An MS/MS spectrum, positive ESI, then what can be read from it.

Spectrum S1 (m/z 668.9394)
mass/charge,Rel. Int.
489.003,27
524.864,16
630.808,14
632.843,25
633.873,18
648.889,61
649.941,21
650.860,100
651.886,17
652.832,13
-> Likely inorganic or metal-containing ion. It comes off at 5.1 min.

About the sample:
Sample origin: Fungi
Mass spectrometer: amaZon X
Preparation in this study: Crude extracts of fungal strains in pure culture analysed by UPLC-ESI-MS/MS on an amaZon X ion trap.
Sample metadata: material: crude extract of pure fungal culture; setting: root endosphere isolate; method: UPLC-ESI-MS/MS, amaZon X
Title: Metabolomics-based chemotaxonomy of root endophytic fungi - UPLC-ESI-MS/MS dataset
